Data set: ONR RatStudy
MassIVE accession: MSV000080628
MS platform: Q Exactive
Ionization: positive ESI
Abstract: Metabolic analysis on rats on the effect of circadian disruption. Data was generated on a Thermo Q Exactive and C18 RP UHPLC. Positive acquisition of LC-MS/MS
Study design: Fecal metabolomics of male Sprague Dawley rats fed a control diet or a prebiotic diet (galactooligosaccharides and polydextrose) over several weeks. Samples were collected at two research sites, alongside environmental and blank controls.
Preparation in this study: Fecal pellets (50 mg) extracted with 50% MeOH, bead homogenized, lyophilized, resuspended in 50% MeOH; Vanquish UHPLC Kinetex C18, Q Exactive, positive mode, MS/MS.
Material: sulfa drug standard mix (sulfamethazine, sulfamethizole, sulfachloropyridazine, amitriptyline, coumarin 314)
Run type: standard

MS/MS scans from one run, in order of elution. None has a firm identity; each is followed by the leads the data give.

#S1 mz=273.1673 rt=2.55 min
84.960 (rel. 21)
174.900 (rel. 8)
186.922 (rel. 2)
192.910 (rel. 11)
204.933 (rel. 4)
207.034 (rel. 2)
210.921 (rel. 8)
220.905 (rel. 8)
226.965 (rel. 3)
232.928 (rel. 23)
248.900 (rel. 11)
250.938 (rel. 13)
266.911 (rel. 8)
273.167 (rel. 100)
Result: Reads as inorganic or metal-containing ion. Estimated probability 0.80.

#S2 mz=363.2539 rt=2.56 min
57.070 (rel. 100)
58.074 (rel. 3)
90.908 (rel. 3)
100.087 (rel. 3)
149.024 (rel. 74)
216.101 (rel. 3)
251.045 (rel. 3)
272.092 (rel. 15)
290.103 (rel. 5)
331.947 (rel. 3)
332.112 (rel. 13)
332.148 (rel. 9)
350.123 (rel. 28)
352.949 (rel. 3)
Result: Tentatively Diheptyl phthalate, CCCCCCCOC(=O)c1ccccc1C(=O)OCCCCCCC or a related isomer (C22H34O4, [M+H]+). This scan alone may not settle the call. Estimated probability 0.58.
Peaks:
  149.024: C8H5O3+
  57.070: C4H9+
Structure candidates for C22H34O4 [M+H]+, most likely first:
  22% Diisoheptyl phthalate, CC(C)CCCCOC(=O)c1ccccc1C(=O)OCCCCC(C)C
  12% Diheptyl phthalate, CCCCCCCOC(=O)c1ccccc1C(=O)OCCCCCCC
  3% bis(4-methylhexyl) benzene-1,2-dicarboxylate, CCC(C)CCCOC(=O)c1ccccc1C(=O)OCCCC(C)CC
  63% not listed

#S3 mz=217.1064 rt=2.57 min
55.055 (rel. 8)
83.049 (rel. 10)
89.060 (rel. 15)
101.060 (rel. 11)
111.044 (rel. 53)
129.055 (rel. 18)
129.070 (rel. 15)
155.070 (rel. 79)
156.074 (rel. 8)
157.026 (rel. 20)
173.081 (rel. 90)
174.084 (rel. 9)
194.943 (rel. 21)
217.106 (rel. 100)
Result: Best ion formula, uncertain: C10H17O5+. Estimated probability 0.86.
Peaks:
  217.106: C10H17O5+ precursor
  173.081: C8H13O4+ (C2H4O lost)
  155.070: C8H11O3+ (C2H6O2 lost)
  129.055: C6H9O3+ (C4H8O2 lost)
  111.044: C6H7O2+ (C4H10O3 lost)
  101.060: C5H9O2+ (C5H8O3 lost)
  89.060: C4H9O2+ (C6H8O3 lost)
  83.049: C5H7O+ (C5H10O4 lost)
  55.055: C4H7+ (C6H10O5 lost)

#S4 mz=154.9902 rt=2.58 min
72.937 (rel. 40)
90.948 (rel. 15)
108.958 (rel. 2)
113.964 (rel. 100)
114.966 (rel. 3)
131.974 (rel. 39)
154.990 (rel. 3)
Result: Reads as inorganic or metal-containing ion. Estimated probability 0.80.

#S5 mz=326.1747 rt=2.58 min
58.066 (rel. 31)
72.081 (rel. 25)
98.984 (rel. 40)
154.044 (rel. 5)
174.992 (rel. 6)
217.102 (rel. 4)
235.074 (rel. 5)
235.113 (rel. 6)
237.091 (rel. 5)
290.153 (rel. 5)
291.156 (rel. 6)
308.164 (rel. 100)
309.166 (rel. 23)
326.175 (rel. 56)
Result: Likely formula C20H23NO3 ([M+H]+, ion C20H24NO3+). Estimated probability 0.74.
Peaks:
  326.175: C20H24NO3+ precursor
  308.164: C20H22NO2+ (H2O lost)
  290.153: C20H20NO+ (2 H2O lost)
  237.091: C16H13O2+ (C4H11NO lost)
  235.113: C17H15O+ (C3H9NO2 lost)
  217.102: C17H13+ (C3H11NO3 lost)
  72.081: C4H10N+
  58.066: C3H8N+

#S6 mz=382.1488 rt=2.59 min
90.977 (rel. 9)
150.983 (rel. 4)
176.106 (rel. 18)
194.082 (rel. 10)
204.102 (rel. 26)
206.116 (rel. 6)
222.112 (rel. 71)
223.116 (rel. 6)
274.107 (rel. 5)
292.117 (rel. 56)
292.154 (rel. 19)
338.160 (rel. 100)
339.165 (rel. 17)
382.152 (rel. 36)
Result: Likely formula C18H23NO8 ([M+H]+, ion C18H24NO8+). Estimated probability 0.84.
Peaks:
  382.152: C18H24NO8+ precursor
  338.160: C17H24NO6+ (CO2 lost)
  292.154: C16H22NO4+ (C2H2O4 lost)
  292.117: C15H18NO5+ (C3H6O3 lost)
  274.107: C15H16NO4+ (C3H8O4 lost)
  222.112: C12H16NO3+ (C6H8O5 lost)
  206.116: C12H16NO2+ (C6H8O6 lost)
  204.102: C12H14NO2+ (C6H10O6 lost)
  194.082: C10H12NO3+ (C8H12O5 lost)
  176.106: C11H14NO+

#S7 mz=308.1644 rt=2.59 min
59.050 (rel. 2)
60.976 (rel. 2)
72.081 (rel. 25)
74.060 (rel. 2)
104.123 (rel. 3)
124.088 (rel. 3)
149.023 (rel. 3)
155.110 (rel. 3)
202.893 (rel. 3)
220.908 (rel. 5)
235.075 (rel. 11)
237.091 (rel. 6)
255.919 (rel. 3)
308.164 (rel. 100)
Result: Best ion formula, uncertain: C20H22NO2+. Estimated probability 0.75.
Peaks:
  308.164: C20H22NO2+ precursor
  237.091: C16H13O2+ (C4H9N lost)
  235.075: C16H11O2+ (C4H11N lost)
  74.060: C3H8NO+
  72.081: C4H10N+
  59.050: C3H7O+

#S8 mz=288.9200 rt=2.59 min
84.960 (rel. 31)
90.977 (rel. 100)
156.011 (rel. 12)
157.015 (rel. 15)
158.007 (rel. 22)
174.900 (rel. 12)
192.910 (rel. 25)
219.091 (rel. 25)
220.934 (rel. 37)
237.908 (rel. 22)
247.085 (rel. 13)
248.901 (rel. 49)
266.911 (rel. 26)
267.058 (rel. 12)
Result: Reads as inorganic or metal-containing ion. Estimated probability 0.80.

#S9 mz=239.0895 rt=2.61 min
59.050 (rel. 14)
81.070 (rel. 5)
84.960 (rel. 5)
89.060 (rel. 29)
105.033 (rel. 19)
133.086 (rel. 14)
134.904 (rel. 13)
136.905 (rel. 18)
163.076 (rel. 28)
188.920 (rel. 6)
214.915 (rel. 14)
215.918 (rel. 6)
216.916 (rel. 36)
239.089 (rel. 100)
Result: Likely formula C10H16O5 ([M+Na]+, ion C10H16NaO5+). This scan alone may not settle the call. Estimated probability 0.77.
Peaks:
  239.089: C10H16NaO5+ precursor
  163.076: C10H11O2+ (H5NaO3 lost)
  133.086: C6H13O3+ (C4H3NaO2 lost)
  105.033: C7H5O+ (C3H11NaO4 lost)
  89.060: C4H9O2+ (C6H7NaO3 lost)
  81.070: C6H9+ (C4H7NaO5 lost)
  59.050: C3H7O+ (C7H9NaO4 lost)

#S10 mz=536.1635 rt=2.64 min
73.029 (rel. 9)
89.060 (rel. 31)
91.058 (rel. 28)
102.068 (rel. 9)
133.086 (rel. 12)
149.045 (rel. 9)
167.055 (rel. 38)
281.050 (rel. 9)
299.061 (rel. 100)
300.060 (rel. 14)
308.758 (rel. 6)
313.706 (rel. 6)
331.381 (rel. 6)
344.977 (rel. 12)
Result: Reads as siloxane background ion. Estimated probability 0.95.

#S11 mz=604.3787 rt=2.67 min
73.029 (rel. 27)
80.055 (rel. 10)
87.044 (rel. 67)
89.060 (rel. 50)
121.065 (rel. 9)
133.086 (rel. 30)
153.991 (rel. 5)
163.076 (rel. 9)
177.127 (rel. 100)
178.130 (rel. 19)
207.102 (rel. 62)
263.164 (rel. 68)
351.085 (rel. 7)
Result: Likely Cc1cc(CCC(=O)OCCOCCOCCOC(=O)CCc2cc(C)c(O)c(C(C)(C)C)c2)cc(C(C)(C)C)c1O or a close isomer (C34H50O8, [M+NH4]+). Estimated probability 0.80.
Peaks:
  263.164: C16H23O3+
  207.102: C12H15O3+
  177.127: C12H17O+
  163.076: C10H11O2+
  121.065: C8H9O+
  87.044: C4H7O2+
  73.029: C3H5O2+
Structure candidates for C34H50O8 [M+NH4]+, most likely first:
  27% Cc1cc(CCC(=O)OCCOCCOCCOC(=O)CCc2cc(C)c(O)c(C(C)(C)C)c2)cc(C(C)(C)C)c1O
  8% Cc1cc(O)c(C(C)(C)C)cc1CCC(=O)OCCOCCOCCOC(=O)CCc1cc(C(C)(C)C)c(O)cc1C
  4% CCCCc1cc(CCC(=O)OCCOCCOCCOC(=O)CCc2cc(C)c(O)c(CCCC)c2)cc(C)c1O
  4% Cc1cc(CCC(=O)OCCOCCOCCOC(=O)CCc2cc(C)c(O)c(CC(C)C)c2)cc(CC(C)C)c1O
  3% Cc1c(CCC(=O)OCCOCCOCCOC(=O)CCc2ccc(O)c(C(C)(C)C)c2C)ccc(O)c1C(C)(C)C
  54% not listed

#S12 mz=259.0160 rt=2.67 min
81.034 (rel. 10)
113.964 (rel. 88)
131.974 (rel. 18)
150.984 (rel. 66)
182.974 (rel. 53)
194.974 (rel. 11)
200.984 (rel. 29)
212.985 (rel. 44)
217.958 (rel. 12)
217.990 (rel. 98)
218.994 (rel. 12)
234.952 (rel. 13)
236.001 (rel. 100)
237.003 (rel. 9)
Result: Reads as inorganic or metal-containing ion. Estimated probability 0.80.

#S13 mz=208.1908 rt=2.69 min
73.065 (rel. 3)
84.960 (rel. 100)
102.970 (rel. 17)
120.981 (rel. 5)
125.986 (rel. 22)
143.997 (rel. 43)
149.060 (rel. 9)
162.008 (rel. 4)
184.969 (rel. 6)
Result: Best ion formula, uncertain: C10H26NO3+. The call may need more than this one scan. Some main peaks are unassigned, so the spectrum may be mixed.

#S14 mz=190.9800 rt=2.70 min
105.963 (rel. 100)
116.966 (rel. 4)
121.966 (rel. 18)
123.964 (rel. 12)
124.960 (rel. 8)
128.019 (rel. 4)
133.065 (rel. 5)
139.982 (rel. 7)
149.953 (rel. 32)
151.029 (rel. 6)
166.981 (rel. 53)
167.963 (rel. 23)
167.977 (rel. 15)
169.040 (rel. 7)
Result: Reads as inorganic or metal-containing ion. Estimated probability 0.80.

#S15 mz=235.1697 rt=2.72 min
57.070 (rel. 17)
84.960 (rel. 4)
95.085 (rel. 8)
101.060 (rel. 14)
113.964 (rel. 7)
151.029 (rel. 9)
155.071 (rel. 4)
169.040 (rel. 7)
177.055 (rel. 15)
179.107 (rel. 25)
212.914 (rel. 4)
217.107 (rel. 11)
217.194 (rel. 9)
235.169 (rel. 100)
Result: Likely formula C15H22O2 ([M+H]+, ion C15H23O2+).
